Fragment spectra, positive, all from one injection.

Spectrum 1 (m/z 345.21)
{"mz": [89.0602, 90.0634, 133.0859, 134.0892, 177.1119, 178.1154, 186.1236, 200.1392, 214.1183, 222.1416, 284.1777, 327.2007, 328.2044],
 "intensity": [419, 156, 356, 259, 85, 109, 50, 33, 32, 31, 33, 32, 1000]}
Small ions: 89.0602 C4H9O2+. Possible markers: 89.0602 (polyethylene glycol unit). Formula: undetermined. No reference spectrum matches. tR 162 s.

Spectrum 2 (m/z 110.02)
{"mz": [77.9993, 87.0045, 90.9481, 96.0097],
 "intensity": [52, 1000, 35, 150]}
Likely magnesium adduct ion: MgC2H4N3O+. tR 168 s.

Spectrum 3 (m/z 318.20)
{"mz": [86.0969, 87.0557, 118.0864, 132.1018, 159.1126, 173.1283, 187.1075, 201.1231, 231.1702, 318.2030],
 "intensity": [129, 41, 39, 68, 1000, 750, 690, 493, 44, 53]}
Small ions: 132.1018 C6H14NO2+, 86.0969 C5H12N+. Formula: undetermined. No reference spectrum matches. tR 165 s.

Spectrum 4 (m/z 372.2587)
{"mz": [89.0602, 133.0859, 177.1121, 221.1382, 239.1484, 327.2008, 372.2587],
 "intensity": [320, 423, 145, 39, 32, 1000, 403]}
Small ions: 89.0602 C4H9O2+. Possible markers: 89.0602 (polyethylene glycol unit). Formula: undetermined. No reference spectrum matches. tR 165 s.

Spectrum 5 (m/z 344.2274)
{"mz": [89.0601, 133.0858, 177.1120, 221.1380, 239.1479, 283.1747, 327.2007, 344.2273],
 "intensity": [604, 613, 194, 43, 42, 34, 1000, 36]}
Small ions: 89.0601 C4H9O2+. Possible markers: 89.0601 (polyethylene glycol unit). Formula: undetermined. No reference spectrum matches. tR 167 s.

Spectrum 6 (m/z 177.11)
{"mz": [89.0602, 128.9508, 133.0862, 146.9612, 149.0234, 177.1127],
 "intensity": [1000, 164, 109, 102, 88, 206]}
The ion at 89.0602 would be the monomer if this is a proton-bound dimer. Formula: undetermined. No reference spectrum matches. tR 164 s.

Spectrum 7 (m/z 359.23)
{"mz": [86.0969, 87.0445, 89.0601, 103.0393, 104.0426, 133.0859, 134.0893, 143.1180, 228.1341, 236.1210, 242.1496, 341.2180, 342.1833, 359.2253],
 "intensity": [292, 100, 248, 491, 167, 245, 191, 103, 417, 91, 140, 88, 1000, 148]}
Small ions: 143.1180 C7H15N2O+, 103.0393 C4H7O3+, 89.0601 C4H9O2+, 87.0445 C4H7O2+, 86.0969 C5H12N+. Possible markers: 89.0601 (polyethylene glycol unit), 86.0969 (leucine or isoleucine immonium). Formula: undetermined. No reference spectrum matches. tR 170 s.

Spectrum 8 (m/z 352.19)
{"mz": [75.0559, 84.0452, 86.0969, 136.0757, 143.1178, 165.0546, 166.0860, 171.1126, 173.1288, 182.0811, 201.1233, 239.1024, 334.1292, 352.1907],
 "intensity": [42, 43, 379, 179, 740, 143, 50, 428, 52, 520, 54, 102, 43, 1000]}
Small ions: 173.1288 C8H17N2O2+, 143.1178 C7H15N2O+, 136.0757 C8H10NO+, 86.0969 C5H12N+, 75.0559 C2H7N2O+. Possible markers: 136.0757 (tyrosine immonium), 86.0969 (leucine or isoleucine immonium). Formula: undetermined. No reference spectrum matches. tR 161 s.

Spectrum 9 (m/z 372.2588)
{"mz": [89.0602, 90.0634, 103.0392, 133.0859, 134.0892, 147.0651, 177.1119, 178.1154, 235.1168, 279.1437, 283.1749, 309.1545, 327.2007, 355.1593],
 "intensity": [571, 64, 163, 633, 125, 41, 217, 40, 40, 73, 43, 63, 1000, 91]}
Small ions: 103.0392 C4H7O3+, 89.0602 C4H9O2+. Possible markers: 89.0602 (polyethylene glycol unit). Formula: undetermined. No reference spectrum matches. tR 171 s.

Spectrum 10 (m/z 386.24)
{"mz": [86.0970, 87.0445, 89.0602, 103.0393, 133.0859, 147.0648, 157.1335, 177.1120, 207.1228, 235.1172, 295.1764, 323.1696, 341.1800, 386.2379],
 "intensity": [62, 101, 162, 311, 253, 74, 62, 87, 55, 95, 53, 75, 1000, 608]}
Small ions: 157.1335 C8H17N2O+, 103.0393 C4H7O3+, 89.0602 C4H9O2+, 87.0445 C4H7O2+, 86.0970 C5H12N+. Possible markers: 89.0602 (polyethylene glycol unit). Formula: undetermined. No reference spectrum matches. tR 164 s.

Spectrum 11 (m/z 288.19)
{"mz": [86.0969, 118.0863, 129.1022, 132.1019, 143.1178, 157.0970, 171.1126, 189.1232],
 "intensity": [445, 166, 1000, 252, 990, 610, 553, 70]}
Small ions: 157.0970 C7H13N2O2+, 143.1178 C7H15N2O+, 132.1019 C6H14NO2+, 129.1022 C6H13N2O+, 118.0863 C5H12NO2+, 86.0969 C5H12N+. Possible markers: 86.0969 (leucine or isoleucine immonium). Formula: undetermined. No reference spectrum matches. tR 165 s.

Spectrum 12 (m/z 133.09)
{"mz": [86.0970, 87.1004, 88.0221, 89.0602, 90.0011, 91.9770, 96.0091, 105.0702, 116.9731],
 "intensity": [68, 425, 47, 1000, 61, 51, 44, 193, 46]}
Small ions: 105.0702 C8H9+. Formula: undetermined. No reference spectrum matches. tR 167 s.

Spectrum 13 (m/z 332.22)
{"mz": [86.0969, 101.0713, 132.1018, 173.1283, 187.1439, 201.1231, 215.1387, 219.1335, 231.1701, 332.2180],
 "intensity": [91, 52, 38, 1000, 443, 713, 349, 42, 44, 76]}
Small ions: 101.0713 C4H9N2O+, 86.0969 C5H12N+. Formula: undetermined. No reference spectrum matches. tR 166 s.

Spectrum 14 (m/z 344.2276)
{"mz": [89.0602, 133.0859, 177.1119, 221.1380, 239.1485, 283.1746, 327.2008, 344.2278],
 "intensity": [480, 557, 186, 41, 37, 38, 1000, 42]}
Small ions: 89.0602 C4H9O2+. Possible markers: 89.0602 (polyethylene glycol unit). Formula: undetermined. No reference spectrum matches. tR 161 s.

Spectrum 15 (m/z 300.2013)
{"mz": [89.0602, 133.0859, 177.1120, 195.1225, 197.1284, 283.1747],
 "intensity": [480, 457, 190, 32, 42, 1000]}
Small ions: 89.0602 C4H9O2+. Possible markers: 89.0602 (polyethylene glycol unit). Formula: undetermined. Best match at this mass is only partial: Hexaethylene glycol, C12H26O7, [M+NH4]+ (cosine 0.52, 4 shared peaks). tR 161 s.

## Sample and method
Source: Homo sapiens
Mass spectrometer: Q Exactive
Material: feces
Method: Q Exactive
Data set: AMG SeedGrant
Repository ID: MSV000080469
